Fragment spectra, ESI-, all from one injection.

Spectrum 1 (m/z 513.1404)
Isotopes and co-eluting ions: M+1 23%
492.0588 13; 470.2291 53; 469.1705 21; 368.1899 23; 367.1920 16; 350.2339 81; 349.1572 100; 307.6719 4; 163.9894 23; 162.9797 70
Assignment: The ion is C26H25O11-. A better scan would help confirm this. Much of the strong signal is not assigned to this ion. RT 58.9 min. Collision energy 35.

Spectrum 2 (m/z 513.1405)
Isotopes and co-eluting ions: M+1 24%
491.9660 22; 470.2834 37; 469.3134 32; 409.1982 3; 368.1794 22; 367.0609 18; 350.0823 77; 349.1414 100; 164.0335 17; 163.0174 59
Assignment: The ion is C26H25O11-. A better scan would help confirm this. RT 58.9 min. Collision energy 35.

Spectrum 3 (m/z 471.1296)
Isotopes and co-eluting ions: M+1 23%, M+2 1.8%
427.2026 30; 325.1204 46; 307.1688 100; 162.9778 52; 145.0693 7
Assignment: Candidate ion formulas, none certain: C23H21F2N4O3S- 0.32. RT 58.9 min. Collision energy 35.

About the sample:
Listed for the study as a whole: Petroselinum crispum, blank sample
MS platform: LTQ-FT (Thermo Fisher Scientific)
Run details: tissue: shoot; treatment: greenhouse grown, 34S labeled; cultivar: Paramount; organism: Petroselinum crispum
Dataset: LC-MS analysis of parsley
Accession: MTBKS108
